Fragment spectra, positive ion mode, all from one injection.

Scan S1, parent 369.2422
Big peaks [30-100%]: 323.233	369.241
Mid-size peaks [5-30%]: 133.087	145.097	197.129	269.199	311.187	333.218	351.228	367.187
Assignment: Composition C24H33O3+; not identified further. RT 4.9 min.

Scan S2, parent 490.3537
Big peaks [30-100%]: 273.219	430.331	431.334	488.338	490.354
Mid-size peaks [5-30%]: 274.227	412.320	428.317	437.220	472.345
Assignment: Mass differences fit C2H4O2 to 430.331. Formula: undetermined. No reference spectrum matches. RT 4.6 min.

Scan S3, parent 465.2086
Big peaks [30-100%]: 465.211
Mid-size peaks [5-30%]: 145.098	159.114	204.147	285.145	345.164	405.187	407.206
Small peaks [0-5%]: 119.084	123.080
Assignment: Mass differences fit C2H4O2 to 405.187, C6H12O6 to 285.145. Small ions: 123.080 C8H11O+, 119.084 C9H11+. Formula: undetermined. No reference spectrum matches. RT 4.9 min.

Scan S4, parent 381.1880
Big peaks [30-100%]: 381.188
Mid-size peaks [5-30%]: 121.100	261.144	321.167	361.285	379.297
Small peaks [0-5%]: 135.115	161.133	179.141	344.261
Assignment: Likely formula C18H30O7 ([M+Na]+, ion C18H30NaO7+). RT 4.8 min.

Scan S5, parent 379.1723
Big peaks [30-100%]: 121.100 [C9H13+]	301.162	319.150 [C18H23O5+ loss of C2H4O2]	379.171 [C20H27O7+ precursor]
Mid-size peaks [5-30%]: 79.054 [C6H7+]	93.068	177.128	237.148 [C14H21O3+ loss of C6H6O4]	302.162	361.284
Assignment: Ion formula probably C20H27O7+. This scan alone may not settle the call. RT 4.8 min.

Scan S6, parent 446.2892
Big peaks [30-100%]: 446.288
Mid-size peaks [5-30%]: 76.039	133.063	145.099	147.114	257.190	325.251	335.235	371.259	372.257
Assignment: Composition C26H40NO5+; not identified further. RT 4.7 min.

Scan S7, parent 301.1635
Big peaks [30-100%]: 93.069 [C7H9+]	121.101 [C9H13+ loss of C6H12O6]
Mid-size peaks [5-30%]: 79.054 [C6H7+]	81.069 [C6H9+]	91.052	95.083	122.104	161.137	181.121 [C11H17O2+ loss of C4H8O4]	299.139
Assignment: Ion formula probably C15H25O6+. RT 4.8 min.

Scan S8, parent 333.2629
Big peaks [30-100%]: 279.230 [C18H31O2+ loss of 3 H2O]
Mid-size peaks [5-30%]: 81.068	121.101 [C9H13+]	123.115 [C9H15+]	127.114	135.115 [C10H15+ loss of C8H22O5]	169.122 [C10H17O2+ loss of C8H20O3]	201.148 [C11H21O3+ loss of C7H16O2]	233.232	280.234
Assignment: Composition C18H37O5+; not identified further. This scan alone may not settle the call. RT 4.9 min.

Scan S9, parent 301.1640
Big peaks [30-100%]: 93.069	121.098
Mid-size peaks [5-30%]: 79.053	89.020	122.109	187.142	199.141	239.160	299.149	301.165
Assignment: Ion formula probably C15H25O6+. Some main peaks are unassigned, so the spectrum may be mixed. RT 4.8 min.

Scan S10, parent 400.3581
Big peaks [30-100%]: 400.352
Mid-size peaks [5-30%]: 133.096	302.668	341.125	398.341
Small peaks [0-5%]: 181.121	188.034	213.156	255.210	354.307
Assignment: Composition C27H46NO+; not identified further. This scan alone may not settle the call. RT 4.7 min.

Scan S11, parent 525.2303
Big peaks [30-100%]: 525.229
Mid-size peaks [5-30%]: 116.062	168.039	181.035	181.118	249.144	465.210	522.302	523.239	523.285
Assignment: Ion formula probably C24H38NaO11+. This scan alone may not settle the call. RT 4.7 min.

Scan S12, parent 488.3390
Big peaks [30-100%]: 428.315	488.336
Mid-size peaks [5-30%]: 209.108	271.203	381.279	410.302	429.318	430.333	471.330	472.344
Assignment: Composition C29H46NO5+; not identified further. This scan alone may not settle the call. RT 4.6 min.

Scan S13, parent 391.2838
Big peaks [30-100%]: 327.265 [C23H35O+ loss of CH2O2 + H2O]	355.262 [C24H35O2+ loss of 2 H2O]	373.272 [C24H37O3+ loss of H2O]
Mid-size peaks [5-30%]: 151.109	211.129	309.260	337.250 [C24H33O+ loss of 3 H2O]	374.280 [C24H38O3+•]	389.195	389.268
Assignment: Likely formula C24H38O4 ([M+H]+, ion C24H39O4+). Class: Steroids and steroid derivatives. RT 5.0 min.
Candidates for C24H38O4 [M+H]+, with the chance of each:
  15% 12-Ketolithocholic acid, CC(CCC(=O)O)C1CCC2C3CCC4CC(O)CCC4(C)C3CC(=O)C12C
  5% 3beta-Hydroxy-11-oxo-5beta-cholan-24-oic Acid, CC(CCC(=O)O)C1CCC2C3CCC4CC(O)CCC4(C)C3C(=O)CC12C
  4% 3a,7k-chenodeoxy-cholic-acid, CC(CCC(=O)O)C1CCC2C3C(=O)CC4CC(O)CCC4(C)C3CCC12C
  76% other

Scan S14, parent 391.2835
Big peaks [30-100%]: 327.267 [C23H35O+ loss of CH2O2 + H2O]	355.262 [C24H35O2+ loss of 2 H2O]	373.274
Mid-size peaks [5-30%]: 215.178 [C16H23+ loss of C8H16O4]	309.256 [C23H33+ loss of CH6O4]	328.272	337.251 [C24H33O+ loss of 3 H2O]	356.265	374.276	391.283 [C24H39O4+ precursor]
Assignment: Tentatively 12-Ketolithocholic acid, CC(CCC(=O)O)C1CCC2C3CCC4CC(O)CCC4(C)C3CC(=O)C12C (C24H38O4, [M+H]+). Class: Steroids and steroid derivatives. RT 5.1 min.
Candidates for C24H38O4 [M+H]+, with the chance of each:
  59% 12-Ketolithocholic acid, CC(CCC(=O)O)C1CCC2C3CCC4CC(O)CCC4(C)C3CC(=O)C12C
  7% CC(CCC(=O)O)C1CCC2C3CCC4CCCCC4(C)C3C(=O)C(O)C12C
  4% 3beta-Hydroxy-11-oxo-5beta-cholan-24-oic Acid, CC(CCC(=O)O)C1CCC2C3CCC4CC(O)CCC4(C)C3C(=O)CC12C
  4% 3a,7k-chenodeoxy-cholic-acid, CC(CCC(=O)O)C1CCC2C3C(=O)CC4CC(O)CCC4(C)C3CCC12C
  4% 7beta-Hydroxy-12-oxo-5beta-cholan-24-oic Acid, CC(CCC(=O)O)C1CCC2C3C(O)CC4CCCCC4(C)C3CC(=O)C12C
  22% other

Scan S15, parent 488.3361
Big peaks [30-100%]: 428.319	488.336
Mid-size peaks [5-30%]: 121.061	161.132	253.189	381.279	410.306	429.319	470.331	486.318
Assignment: Composition C29H46NO5+; not identified further. This scan alone may not settle the call. RT 4.7 min.

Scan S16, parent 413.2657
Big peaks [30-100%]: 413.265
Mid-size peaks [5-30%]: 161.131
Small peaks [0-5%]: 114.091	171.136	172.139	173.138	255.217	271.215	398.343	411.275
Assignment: Ion formula probably C24H38NaO4+. RT 5.1 min.

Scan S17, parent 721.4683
Big peaks [30-100%]: 297.220 [C21H29O+]	315.232	343.226 [C22H31O3+]	361.236 [C22H33O4+]
Mid-size peaks [5-30%]: 298.224	316.235	344.231	362.240	363.242
Small peaks [0-5%]: 279.213 [C14H31O5+]
Assignment: Ion formula probably C44H65O8+. RT 4.8 min.

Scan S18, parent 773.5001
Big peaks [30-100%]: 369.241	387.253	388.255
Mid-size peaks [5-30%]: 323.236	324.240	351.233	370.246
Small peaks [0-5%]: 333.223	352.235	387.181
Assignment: Composition C48H69O8+; not identified further. RT 4.9 min.

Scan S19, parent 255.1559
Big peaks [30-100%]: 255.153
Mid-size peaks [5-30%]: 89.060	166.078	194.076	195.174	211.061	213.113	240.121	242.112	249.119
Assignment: Ion formula probably C12H24NaO4+. This scan alone may not settle the call. RT 4.9 min.

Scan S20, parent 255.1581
Big peaks [30-100%]: 195.137 [C12H19O2+ loss of C2H4O2]	255.159 [C14H23O4+ precursor]
Mid-size peaks [5-30%]: 125.092	149.135	151.107	191.144	193.169	196.141	200.098	237.150
Assignment: Ion formula probably C14H23O4+. RT 4.7 min.

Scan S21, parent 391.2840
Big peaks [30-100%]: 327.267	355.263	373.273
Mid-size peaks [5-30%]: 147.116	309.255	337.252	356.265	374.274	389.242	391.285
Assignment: Composition C24H39O4+; not identified further. This scan alone may not settle the call. RT 5.0 min.

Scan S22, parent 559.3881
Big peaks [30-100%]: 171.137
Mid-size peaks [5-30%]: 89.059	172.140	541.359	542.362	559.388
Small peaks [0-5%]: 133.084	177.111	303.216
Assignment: Small ions: 171.137 C10H19O2+, 89.059 C4H9O2+. Candidate ion formulas, none certain: C36H51N2O3+ 0.74. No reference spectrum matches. RT 5.1 min.

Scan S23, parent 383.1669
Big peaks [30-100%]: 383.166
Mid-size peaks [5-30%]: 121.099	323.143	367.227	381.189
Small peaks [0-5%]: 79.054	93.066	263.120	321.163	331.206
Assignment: Ion formula probably C17H28NaO8+. RT 4.8 min.

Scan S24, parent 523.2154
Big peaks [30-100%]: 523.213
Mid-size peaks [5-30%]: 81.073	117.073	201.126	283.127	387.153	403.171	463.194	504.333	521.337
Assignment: Ion formula probably C24H36NaO11+. This scan alone may not settle the call. RT 4.6 min.

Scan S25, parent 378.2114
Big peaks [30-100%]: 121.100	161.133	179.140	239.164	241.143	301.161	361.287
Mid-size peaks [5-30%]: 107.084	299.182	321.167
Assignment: Composition C17H32NO8+; not identified further. This scan alone may not settle the call. RT 4.8 min.

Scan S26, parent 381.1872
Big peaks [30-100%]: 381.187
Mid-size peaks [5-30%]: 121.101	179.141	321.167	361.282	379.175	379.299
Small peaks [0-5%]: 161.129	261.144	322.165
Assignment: Ion formula probably C18H30NaO7+. RT 4.8 min.

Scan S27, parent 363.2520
Big peaks [30-100%]: 297.220 [C21H29O+ loss of CH6O3]	299.236 [C21H31O+ loss of CH2O2 + H2O]	315.228 [C21H31O2+ loss of CH4O2]	316.234	343.225	344.230	345.243	361.238
Mid-size peaks [5-30%]: 119.085 [C9H11+]	173.131 [C13H17+ loss of C9H18O4]
Assignment: Composition C22H35O4+; not identified further. This scan alone may not settle the call. RT 4.8 min.

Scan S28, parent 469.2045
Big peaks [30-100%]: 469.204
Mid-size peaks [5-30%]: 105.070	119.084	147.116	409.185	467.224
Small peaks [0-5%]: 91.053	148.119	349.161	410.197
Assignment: Small ions: 147.116 C11H15+, 119.084 C9H11+, 105.070 C8H9+. Formula: undetermined. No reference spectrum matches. RT 5.0 min.

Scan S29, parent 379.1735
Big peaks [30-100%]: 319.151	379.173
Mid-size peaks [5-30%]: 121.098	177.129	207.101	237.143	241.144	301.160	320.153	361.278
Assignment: Mass differences fit C2H4O2 to 319.151. Formula: undetermined. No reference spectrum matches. RT 4.8 min.

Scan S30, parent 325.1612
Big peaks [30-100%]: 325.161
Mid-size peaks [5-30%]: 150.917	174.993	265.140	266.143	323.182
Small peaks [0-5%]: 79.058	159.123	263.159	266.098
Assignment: Ion formula probably C15H26NaO6+. RT 5.1 min.

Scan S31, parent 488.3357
Big peaks [30-100%]: 428.315 [C27H42NO3+ loss of C2H4O2]	488.335 [C29H46NO5+ precursor]
Mid-size peaks [5-30%]: 161.132	271.204 [C19H27O+]	381.280	410.297	429.323 [C27H43NO3+•]	430.341 [C28H46O3+•]	470.349	486.321
Assignment: Ion formula probably C29H46NO5+. RT 4.7 min.

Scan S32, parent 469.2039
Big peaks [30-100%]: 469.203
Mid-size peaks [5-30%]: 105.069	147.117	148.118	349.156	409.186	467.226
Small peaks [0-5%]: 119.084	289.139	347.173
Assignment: Ion formula probably C21H34NaO10+. This scan alone may not settle the call. RT 5.0 min.

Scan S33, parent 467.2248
Big peaks [30-100%]: 171.137 [C10H19O2+]	467.224 [C22H36NaO9+ precursor]
Mid-size peaks [5-30%]: 119.084 [C9H11+]	147.115 [C11H15+]	148.119	172.141	287.161 [C16H24NaO3+ loss of C6H12O6]	347.177	407.201 [C20H32NaO7+ loss of C2H4O2]	453.305
Assignment: Ion formula probably C22H36NaO9+. This scan alone may not settle the call. RT 5.1 min.

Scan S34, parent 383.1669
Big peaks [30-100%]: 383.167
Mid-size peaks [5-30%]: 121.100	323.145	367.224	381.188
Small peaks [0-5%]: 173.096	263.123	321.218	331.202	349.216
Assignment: Ion formula probably C17H28NaO8+. RT 4.8 min.

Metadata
Organism: Homo sapiens
Instrument: maXis
Study design: Untargeted LC-MS/MS metabolomics of fecal swab samples from a large citizen-science human gut cohort.
Sample: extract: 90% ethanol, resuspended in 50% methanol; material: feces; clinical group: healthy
Project: AmericanGut3K dataset
